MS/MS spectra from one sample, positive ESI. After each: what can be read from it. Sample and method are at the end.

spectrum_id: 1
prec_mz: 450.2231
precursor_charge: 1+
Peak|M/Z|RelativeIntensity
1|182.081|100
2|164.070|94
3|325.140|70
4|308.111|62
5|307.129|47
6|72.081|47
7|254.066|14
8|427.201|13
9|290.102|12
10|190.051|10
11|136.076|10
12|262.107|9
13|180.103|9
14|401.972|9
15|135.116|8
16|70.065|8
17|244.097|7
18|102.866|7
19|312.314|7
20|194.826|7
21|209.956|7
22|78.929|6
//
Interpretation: Best ion formula, uncertain: C22H32N3O7+. (p = 0.70). Retention time: 202 s.
Peak assignments: 325.140 C15H21N2O6+; 307.129 C15H19N2O5+; 290.102 C15H16NO5+; 262.107 C14H16NO4+; 254.066 C11H12NO6+; 244.097 C14H14NO3+; 190.051 C10H8NO3+; 182.081 C9H12NO3+; 180.103 C10H14NO2+; 164.070 C9H10NO2+; 136.076 C8H10NO+; 135.116 C10H15+; 72.081 C4H10N+; 70.065 C4H8N+

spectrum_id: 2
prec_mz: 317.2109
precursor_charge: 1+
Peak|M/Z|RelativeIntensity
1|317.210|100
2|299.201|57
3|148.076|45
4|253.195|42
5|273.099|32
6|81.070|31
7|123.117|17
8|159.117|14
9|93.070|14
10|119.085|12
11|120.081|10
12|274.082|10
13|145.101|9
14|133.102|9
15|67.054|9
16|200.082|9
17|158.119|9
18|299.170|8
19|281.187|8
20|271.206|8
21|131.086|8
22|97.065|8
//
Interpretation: Precursor loses H2O to 299.201, CH2O2 to 271.206, CH2O2 + H2O to 253.195. By mass alone: 159.117 C12H15+, 145.101 C11H13+, 133.102 C10H13+, 131.086 C10H11+, 123.117 C9H15+, 119.085 C9H11+, 97.065 C6H9O+, 93.070 C7H9+, 81.070 C6H9+, 67.054 C5H7+. No confident formula. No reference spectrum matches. Retention time: 176 s.

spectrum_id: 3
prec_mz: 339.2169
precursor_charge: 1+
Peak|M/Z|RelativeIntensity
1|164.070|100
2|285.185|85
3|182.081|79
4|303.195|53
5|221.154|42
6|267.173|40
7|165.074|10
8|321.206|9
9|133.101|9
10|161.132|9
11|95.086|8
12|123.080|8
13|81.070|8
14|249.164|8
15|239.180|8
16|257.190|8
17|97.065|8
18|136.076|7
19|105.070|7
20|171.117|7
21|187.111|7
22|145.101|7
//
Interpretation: Precursor loses 2 H2O to 303.195, 3 H2O to 285.185. By mass alone: 145.101 C11H13+, 136.076 C8H10NO+, 133.101 C10H13+, 105.070 C8H9+, 97.065 C6H9O+, 95.086 C7H11+, 81.070 C6H9+. No confident formula. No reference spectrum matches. Retention time: 202 s.

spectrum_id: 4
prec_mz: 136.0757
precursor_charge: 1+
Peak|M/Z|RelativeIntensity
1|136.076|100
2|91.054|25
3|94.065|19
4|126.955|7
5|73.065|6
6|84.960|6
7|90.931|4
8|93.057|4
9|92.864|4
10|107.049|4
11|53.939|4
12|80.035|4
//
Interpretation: Best ion formula, uncertain: C8H10NO+. (p = 0.88). Retention time: 188 s.
Peak assignments: 136.076 C8H10NO+ precursor; 107.049 C7H7O+ loss of CH3N; 94.065 C6H8N+ loss of C2H2O; 91.054 C7H7+ loss of CH3NO

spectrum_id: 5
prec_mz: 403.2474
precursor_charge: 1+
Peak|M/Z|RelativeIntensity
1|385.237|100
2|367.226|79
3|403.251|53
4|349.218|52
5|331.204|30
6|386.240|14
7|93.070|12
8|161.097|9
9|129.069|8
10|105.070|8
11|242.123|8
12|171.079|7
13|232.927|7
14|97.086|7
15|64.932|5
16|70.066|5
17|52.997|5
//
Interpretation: Precursor loses H2O to 385.237, 2 H2O to 367.226. By mass alone: 105.070 C8H9+, 93.070 C7H9+, 70.066 C4H8N+. No confident formula. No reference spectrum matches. Retention time: 220 s.

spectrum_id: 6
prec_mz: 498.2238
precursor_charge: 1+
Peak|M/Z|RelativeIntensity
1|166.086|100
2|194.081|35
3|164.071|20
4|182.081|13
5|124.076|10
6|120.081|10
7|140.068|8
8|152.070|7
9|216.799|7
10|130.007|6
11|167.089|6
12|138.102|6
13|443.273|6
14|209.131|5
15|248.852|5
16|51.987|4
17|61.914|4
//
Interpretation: C26H32N3O7+; most likely C26H31N3O7 as [M+H]+. No structure assigned. Likely class: Carboxylic acids and derivatives. A better scan would help confirm this. (p = 0.82). Retention time: 213 s.
Peak assignments: 194.081 C10H12NO3+; 182.081 C9H12NO3+; 166.086 C9H12NO2+; 164.071 C9H10NO2+; 152.070 C8H10NO2+; 138.102 C7H12N3+; 124.076 C7H10NO+; 120.081 C8H10N+

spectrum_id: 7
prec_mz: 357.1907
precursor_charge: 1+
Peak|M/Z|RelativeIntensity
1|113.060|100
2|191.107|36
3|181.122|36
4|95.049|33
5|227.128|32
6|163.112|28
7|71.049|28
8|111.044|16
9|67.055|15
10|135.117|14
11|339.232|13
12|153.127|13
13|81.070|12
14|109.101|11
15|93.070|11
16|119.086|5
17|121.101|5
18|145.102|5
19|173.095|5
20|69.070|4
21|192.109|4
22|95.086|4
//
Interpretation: C18H29O7+; most likely C18H28O7 as [M+H]+. No structure assigned. (p = 0.81). Retention time: 234 s.
Peak assignments: 227.128 C12H19O4+; 191.107 C12H15O2+; 181.122 C11H17O2+; 173.095 C12H13O+; 163.112 C11H15O+; 153.127 C10H17O+; 145.102 C11H13+; 135.117 C10H15+; 121.101 C9H13+; 119.086 C9H11+; 113.060 C6H9O2+; 111.044 C6H7O2+; 109.101 C8H13+; 95.086 C7H11+; 95.049 C6H7O+; 93.070 C7H9+; 81.070 C6H9+; 71.049 C4H7O+; 69.070 C5H9+; 67.055 C5H7+

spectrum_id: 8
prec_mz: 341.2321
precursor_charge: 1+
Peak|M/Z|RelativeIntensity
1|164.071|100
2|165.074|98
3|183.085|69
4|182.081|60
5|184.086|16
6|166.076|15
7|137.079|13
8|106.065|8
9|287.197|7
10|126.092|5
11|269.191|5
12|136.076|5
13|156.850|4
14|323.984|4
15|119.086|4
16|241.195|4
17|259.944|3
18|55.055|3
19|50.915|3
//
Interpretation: Best ion formula, uncertain: C19H33O5+. This ion alone may not settle the call. Some main peaks are unassigned, so the spectrum may be mixed. Retention time: 200 s.

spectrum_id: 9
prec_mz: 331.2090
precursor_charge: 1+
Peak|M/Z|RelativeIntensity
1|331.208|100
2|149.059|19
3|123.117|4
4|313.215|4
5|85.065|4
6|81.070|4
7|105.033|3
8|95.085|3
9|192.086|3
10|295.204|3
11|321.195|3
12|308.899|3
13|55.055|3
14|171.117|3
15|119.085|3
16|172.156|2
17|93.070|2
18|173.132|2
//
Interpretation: The ion is C15H32NaO6+. This ion alone may not settle the call. Retention time: 206 s.

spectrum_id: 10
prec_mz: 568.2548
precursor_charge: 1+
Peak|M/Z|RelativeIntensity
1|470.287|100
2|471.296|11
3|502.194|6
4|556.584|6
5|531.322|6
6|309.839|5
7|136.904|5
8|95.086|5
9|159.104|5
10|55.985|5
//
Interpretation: Tentatively CC(CCC(=O)NCC(=O)O)C1CCC2C3C(O)CC4CC(OS(=O)(=O)O)CCC4(C)C3CC(O)C12C or a related isomer (C26H43NO9S, [M+Na]+). Likely class: Steroids and steroid derivatives. This ion alone may not settle the call. (p = 0.51). Retention time: 243 s.
Peak assignments: 471.296 C25H43O8+ loss of CNNaOS; 470.287 C26H41NNaO5+ loss of H2O4S; 95.086 C7H11+

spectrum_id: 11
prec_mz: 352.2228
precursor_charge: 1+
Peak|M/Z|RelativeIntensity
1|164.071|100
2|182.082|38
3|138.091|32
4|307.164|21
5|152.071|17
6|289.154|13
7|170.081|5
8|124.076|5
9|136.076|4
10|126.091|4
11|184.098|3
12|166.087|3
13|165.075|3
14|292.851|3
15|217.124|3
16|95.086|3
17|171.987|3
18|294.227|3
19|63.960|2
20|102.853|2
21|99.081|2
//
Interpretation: Best ion formula, uncertain: C18H30N3O4+. (p = 0.53). Retention time: 187 s.
Peak assignments: 307.164 C16H23N2O4+ loss of C2H7N; 289.154 C16H21N2O3+ loss of C2H9NO; 182.082 C9H12NO3+; 170.081 C8H12NO3+; 164.071 C9H10NO2+; 152.071 C8H10NO2+; 138.091 C8H12NO+; 124.076 C7H10NO+

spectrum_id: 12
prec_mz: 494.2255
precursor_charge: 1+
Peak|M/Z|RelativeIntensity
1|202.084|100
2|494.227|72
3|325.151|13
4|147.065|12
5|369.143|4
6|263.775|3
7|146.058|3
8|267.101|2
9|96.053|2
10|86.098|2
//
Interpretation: Formula candidates: C25H33N3NaO6+, score 0.17. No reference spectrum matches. Retention time: 231 s.

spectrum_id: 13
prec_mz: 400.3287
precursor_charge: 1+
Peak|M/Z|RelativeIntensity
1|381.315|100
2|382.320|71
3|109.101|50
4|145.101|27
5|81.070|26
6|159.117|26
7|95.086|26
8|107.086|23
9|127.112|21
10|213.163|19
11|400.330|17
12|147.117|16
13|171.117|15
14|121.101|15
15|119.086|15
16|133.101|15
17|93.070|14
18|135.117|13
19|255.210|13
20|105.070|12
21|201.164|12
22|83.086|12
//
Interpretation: The ion is C27H43O2+. Likely class: Steroids and steroid derivatives. What was isolated is the M+1 isotope of that ion. (p = 0.98). Retention time: 269 s.

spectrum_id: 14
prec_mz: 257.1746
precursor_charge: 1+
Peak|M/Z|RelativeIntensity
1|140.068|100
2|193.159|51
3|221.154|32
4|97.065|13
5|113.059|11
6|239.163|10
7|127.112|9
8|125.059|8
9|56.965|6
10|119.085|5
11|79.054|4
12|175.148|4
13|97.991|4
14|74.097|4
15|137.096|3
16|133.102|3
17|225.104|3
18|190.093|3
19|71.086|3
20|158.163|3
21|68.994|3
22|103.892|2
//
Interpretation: C14H25O4+; most likely C14H24O4 as [M+H]+. No structure assigned. (p = 0.90). Retention time: 225 s.
Peak assignments: 239.163 C14H23O3+ loss of H2O; 221.154 C14H21O2+ loss of 2 H2O; 193.159 C13H21O+ loss of CH2O2 + H2O; 175.148 C13H19+ loss of CH6O4; 127.112 C8H15O+; 125.059 C7H9O2+; 119.085 C9H11+; 113.059 C6H9O2+; 97.065 C6H9O+; 79.054 C6H7+

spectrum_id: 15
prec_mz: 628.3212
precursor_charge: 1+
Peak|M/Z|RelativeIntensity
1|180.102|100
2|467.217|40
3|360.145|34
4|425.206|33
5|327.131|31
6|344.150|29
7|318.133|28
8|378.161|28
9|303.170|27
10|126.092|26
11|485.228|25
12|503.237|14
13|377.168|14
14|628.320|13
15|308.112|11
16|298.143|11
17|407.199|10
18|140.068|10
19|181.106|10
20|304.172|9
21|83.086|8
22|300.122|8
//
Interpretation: By mass alone: 126.092 C7H12NO+, 83.086 C6H11+. No confident formula. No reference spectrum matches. Retention time: 255 s.

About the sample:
Organism: Mus musculus
MS platform: Q Exactive
Preparation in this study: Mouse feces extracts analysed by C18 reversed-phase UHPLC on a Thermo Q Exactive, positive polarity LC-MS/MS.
Genotype: Fpr1 knockout
Medium: high-fat diet
Material: feces
Dataset: SEED - Fpr1
